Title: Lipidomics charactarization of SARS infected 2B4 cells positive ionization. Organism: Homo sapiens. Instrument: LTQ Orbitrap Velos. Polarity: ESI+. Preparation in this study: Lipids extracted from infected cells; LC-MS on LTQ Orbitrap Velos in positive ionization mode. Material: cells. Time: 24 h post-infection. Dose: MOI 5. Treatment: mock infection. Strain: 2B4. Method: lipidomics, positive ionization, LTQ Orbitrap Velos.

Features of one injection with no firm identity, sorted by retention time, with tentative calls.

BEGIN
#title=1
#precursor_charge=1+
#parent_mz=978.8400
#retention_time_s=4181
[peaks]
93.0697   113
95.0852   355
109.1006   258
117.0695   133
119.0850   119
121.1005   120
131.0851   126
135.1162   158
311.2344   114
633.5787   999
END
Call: Tentative composition C63H112NO6+.
Fragment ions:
  633.5787 C41H77O4+
  311.2344 C22H31O+
  135.1162 C10H15+
  131.0851 C10H11+
  121.1005 C9H13+
  119.0850 C9H11+
  117.0695 C9H9+
  109.1006 C8H13+
  95.0852 C7H11+
  93.0697 C7H9+

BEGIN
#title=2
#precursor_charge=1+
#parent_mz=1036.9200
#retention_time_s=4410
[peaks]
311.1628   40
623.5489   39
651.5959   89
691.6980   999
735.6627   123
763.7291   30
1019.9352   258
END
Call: Tentative composition C67H122NO6+. Likely class: Glycerolipids.
Fragment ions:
  735.6627 C50H87O3+
  691.6980 C49H89N+•

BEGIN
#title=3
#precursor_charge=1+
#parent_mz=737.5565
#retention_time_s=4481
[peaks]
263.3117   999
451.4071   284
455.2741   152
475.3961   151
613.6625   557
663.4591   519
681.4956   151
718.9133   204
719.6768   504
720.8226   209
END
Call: Neutral losses: C4H8 to 681.4956.

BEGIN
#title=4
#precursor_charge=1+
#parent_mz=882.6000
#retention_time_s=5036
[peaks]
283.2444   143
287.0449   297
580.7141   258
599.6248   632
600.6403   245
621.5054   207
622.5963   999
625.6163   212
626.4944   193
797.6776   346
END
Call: Tentative composition C45H89NO13P+. Another ion of the same compound would help confirm this.
